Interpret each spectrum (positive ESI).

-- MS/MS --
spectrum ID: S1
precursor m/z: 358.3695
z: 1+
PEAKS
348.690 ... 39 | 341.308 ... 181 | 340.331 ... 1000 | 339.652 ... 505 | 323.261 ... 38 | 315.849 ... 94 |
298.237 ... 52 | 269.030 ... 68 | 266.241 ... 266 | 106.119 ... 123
Tentative composition C22H48NO2+. Elutes at 16.3 min.

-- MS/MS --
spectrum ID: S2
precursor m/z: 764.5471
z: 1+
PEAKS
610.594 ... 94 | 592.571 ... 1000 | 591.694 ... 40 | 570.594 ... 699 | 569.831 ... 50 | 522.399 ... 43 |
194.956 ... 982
Tentative composition C40H79NO10P+. A better scan would help confirm this. Elutes at 16.1 min.

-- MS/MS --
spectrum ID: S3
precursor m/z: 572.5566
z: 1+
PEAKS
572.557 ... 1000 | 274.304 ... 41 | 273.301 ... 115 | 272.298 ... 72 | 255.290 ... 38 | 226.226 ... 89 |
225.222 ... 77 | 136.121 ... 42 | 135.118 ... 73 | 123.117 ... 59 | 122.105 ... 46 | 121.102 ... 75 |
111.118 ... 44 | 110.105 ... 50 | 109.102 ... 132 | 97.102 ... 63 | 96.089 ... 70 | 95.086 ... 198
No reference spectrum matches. No confident formula. Small ions: 135.118 C10H15+, 123.117 C9H15+, 121.102 C9H13+, 111.118 C8H15+, 109.102 C8H13+, 97.102 C7H13+, 95.086 C7H11+. Elutes at 16.3 min.

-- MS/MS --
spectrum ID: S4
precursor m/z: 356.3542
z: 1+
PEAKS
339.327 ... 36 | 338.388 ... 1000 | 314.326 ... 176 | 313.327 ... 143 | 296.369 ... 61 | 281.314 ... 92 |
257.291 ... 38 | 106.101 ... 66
The ion is C22H46NO2+. Some main peaks are unassigned, so the spectrum may be mixed. Elutes at 16.4 min.

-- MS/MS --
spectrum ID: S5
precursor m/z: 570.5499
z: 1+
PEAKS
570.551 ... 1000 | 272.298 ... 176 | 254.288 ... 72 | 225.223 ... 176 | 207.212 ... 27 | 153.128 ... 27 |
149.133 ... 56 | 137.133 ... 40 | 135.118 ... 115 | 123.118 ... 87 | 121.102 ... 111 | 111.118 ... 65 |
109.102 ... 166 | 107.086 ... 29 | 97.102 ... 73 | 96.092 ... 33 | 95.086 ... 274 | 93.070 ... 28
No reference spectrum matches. No confident formula. Small ions: 153.128 C10H17O+, 149.133 C11H17+, 137.133 C10H17+, 135.118 C10H15+, 123.118 C9H15+, 121.102 C9H13+, 111.118 C8H15+, 109.102 C8H13+, 107.086 C8H11+, 97.102 C7H13+, 95.086 C7H11+, 93.070 C7H9+. Elutes at 16.2 min.

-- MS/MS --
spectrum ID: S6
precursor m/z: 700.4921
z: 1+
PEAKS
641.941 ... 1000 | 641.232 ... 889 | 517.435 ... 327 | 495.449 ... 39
Tentative composition C36H72NNaO8P+. Some main peaks are unassigned, so the spectrum may be mixed. Elutes at 16.2 min.

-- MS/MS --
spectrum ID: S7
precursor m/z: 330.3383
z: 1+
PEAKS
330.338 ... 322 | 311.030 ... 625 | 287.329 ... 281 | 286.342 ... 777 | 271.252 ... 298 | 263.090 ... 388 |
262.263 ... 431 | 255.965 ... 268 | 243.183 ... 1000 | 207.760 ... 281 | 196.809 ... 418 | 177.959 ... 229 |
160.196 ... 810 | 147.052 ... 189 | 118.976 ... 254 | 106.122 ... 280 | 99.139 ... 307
The ion is C20H44NO2+. A better scan would help confirm this. Some main peaks are unassigned, so the spectrum may be mixed. Elutes at 16.3 min.

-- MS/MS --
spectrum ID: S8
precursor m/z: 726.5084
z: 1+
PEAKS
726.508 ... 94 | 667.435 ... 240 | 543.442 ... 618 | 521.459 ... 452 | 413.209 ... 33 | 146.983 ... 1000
Likely formula C38H74NO8P ([M+Na]+, ion C38H74NNaO8P+). Class: Glycerophospholipids. Elutes at 16.4 min.
Fragment ions: 726.508 precursor; 667.435 C35H65NaO8P+ (loss of C3H9N); 543.442 C33H60NaO4+; 521.459 C33H61O4+; 146.983 C2H5NaO4P+

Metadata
Organism: Homo sapiens
Acquired on: LTQ Orbitrap Velos
Material: cells
Time: 48 h
Strain: HEK293T
Treatment: viral protein NSP8 plasmid
Title: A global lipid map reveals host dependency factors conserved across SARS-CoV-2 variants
